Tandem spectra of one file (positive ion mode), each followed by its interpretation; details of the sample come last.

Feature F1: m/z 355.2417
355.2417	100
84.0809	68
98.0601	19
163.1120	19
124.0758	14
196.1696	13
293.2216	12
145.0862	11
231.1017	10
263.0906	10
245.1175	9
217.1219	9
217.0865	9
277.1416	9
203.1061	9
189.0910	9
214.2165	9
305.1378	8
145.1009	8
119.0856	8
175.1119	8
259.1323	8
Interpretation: By mass alone: 163.1120 C11H15O+, 145.1009 C11H13+, 145.0862 C7H13O3+, 124.0758 C7H10NO+, 119.0856 C9H11+, 98.0601 C5H8NO+, 84.0809 C5H10N+. Commonly read as 84.0809 (lysine or pipecolate immonium), though other structures fit. Ranked ion formulas (unconfirmed): C19H35N2O2S+, score 0.33. RT = 411 s

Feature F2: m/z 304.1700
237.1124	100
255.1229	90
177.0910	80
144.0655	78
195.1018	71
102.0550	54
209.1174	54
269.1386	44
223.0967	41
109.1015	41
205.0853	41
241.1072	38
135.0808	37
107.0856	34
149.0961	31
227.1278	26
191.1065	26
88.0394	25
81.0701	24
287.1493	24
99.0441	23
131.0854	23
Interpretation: By mass alone: 144.0655 C6H10NO3+, 131.0854 C10H11+, 109.1015 C8H13+, 107.0856 C8H11+, 102.0550 C4H8NO2+, 99.0441 C5H7O2+, 88.0394 C3H6NO2+, 81.0701 C6H9+. RT = 412 s

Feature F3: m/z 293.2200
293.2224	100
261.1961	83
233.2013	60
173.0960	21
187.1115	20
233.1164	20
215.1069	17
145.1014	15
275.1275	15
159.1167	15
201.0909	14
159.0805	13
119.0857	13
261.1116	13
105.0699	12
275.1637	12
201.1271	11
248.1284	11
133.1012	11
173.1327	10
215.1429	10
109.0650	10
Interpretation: No annotation. RT = 413 s

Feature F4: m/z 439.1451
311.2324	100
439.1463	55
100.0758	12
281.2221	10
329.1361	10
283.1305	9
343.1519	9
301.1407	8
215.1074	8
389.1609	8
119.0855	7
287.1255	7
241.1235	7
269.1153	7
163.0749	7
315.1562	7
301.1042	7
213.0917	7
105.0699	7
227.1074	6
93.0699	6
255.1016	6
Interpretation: By mass alone: 119.0855 C9H11+, 105.0699 C8H9+, 100.0758 C5H10NO+, 93.0699 C7H9+. RT = 415 s

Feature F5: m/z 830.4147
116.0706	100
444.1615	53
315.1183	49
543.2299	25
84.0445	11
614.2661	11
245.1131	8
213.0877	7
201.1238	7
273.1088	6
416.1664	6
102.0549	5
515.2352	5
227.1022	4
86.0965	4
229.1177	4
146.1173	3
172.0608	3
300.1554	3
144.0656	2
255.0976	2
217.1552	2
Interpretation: By mass alone: 116.0706 C5H10NO2+, 84.0445 C4H6NO+. RT = 422 s

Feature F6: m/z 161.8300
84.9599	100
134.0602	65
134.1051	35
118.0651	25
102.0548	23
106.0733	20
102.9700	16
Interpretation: Unassigned. RT = 427 s

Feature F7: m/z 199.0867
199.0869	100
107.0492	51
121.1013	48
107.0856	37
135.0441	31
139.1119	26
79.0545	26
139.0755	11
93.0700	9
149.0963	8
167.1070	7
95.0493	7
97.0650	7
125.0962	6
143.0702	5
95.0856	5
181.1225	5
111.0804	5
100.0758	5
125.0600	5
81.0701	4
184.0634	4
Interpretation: Ion formula probably C12H11N2O+. RT = 436 s

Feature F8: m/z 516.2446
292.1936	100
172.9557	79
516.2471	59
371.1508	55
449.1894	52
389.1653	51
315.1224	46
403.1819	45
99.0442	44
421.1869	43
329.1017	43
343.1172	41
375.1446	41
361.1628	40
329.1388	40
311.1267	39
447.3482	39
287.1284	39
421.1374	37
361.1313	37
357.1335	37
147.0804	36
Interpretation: Ion formula probably C24H38NO11+. This ion alone may not settle the call. RT = 444 s

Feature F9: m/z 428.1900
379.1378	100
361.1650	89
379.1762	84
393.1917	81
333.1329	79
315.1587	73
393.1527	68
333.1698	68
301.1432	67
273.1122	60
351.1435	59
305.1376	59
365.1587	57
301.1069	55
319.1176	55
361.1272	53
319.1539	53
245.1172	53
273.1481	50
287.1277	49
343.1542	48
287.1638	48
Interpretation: Ion C20H30NO9+, likely [M+NH4]+ of C20H26O9; structure open. RT = 445 s.
Assigned peaks: 245.1172 = C15H17O3+ (loss of C5H13NO6); 273.1481 = C17H21O3+ (loss of C3H9NO6); 287.1277 = C17H19O4+ (loss of C3H11NO5); 287.1638 = C18H23O3+ (loss of C2H7NO6); 301.1069 = C17H17O5+ (loss of C3H13NO4); 301.1432 = C18H21O4+ (loss of C2H9NO5); 305.1376 = C17H21O5+ (loss of C3H9NO4); 315.1587 = C19H23O4+ (loss of CH7NO5); 319.1176 = C17H19O6+ (loss of C3H11NO3); 319.1539 = C18H23O5+ (loss of C2H7NO4); 333.1329 = C18H21O6+ (loss of C2H9NO3); 333.1698 = C19H25O5+ (loss of CH5NO4); 351.1435 = C18H23O7+ (loss of C2H7NO2); 365.1587 = C19H25O7+ (loss of CH5NO2)

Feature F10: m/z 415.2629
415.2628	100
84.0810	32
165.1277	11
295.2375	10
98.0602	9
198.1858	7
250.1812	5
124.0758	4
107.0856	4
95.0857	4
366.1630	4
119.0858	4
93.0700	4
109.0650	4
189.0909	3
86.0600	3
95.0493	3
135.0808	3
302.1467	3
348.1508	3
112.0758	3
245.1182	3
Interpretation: Ranked ion formulas (unconfirmed): C21H39N2O4S+, score 0.64. Top candidate: [M+H]+ of C21H38N2O4S. If C21H39N2O4S+: fragment formulas: 295.2375 C17H31N2O2+, 250.1812 C15H24NO2+, 198.1858 C12H24NO+, 189.0909 C12H13O2+, 165.1277 C11H17O+, 135.0808 C9H11O+, 124.0758 C7H10NO+, 119.0858 C9H11+, 112.0758 C6H10NO+, 109.0650 C7H9O+, 107.0856 C8H11+, 98.0602 C5H8NO+, 95.0857 C7H11+, 95.0493 C6H7O+, 93.0700 C7H9+, 86.0600 C4H8NO+, 84.0810 C5H10N+. RT = 448 s

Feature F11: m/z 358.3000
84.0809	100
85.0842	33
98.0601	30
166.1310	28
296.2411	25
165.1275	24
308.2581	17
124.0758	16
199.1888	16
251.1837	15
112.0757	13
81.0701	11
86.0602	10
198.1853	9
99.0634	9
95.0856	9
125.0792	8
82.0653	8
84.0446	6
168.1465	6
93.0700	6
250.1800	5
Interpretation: By mass alone: 124.0758 C7H10NO+, 112.0757 C6H10NO+, 98.0601 C5H8NO+, 95.0856 C7H11+, 93.0700 C7H9+, 86.0602 C4H8NO+, 84.0809 C5H10N+, 84.0446 C4H6NO+, 82.0653 C5H8N+, 81.0701 C6H9+. Commonly read as 84.0809 (lysine or pipecolate immonium), though other structures fit. RT = 448 s

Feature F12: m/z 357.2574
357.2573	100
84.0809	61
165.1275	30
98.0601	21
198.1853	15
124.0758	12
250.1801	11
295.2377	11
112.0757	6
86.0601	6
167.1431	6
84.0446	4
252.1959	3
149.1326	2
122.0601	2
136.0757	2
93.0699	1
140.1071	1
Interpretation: Ranked ion formulas (unconfirmed): C19H37N2O2S+, score 0.74. If C19H37N2O2S+: fragments: 295.2377 C17H31N2O2+, 252.1959 C15H26NO2+, 250.1801 C15H24NO2+, 198.1853 C12H24NO+, 167.1431 C11H19O+, 165.1275 C11H17O+, 124.0758 C7H10NO+, 112.0757 C6H10NO+, 98.0601 C5H8NO+, 86.0601 C4H8NO+, 84.0809 C5H10N+, 84.0446 C4H6NO+. RT = 449 s

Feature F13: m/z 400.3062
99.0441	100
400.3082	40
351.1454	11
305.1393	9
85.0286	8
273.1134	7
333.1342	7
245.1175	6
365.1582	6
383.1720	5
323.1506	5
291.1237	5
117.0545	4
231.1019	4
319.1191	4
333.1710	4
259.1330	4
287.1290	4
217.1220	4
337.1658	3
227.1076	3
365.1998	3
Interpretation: Ion formula probably C22H42NO5+. A better scan would help confirm this. RT = 464 s.
Assigned peaks: 85.0286 = C4H5O2+; 99.0441 = C5H7O2+; 117.0545 = C5H9O3+; 400.3082 = precursor

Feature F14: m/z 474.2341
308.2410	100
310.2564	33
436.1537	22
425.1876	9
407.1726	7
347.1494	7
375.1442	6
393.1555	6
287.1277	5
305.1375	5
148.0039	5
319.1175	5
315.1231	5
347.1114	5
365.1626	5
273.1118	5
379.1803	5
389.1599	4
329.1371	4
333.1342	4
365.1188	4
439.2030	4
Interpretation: Ion formula probably C22H36NO10+. This ion alone may not settle the call. RT = 464 s

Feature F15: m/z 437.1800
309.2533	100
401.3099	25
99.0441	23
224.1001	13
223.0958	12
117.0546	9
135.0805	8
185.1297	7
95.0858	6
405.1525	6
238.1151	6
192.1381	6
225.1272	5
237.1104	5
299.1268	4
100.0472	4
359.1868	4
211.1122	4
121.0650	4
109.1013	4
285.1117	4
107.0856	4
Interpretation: By mass alone: 135.0805 C9H11O+, 117.0546 C5H9O3+, 99.0441 C5H7O2+, 95.0858 C7H11+. RT = 468 s

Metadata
Source given for the study: environmental samples
Instrument: Q Exactive
Study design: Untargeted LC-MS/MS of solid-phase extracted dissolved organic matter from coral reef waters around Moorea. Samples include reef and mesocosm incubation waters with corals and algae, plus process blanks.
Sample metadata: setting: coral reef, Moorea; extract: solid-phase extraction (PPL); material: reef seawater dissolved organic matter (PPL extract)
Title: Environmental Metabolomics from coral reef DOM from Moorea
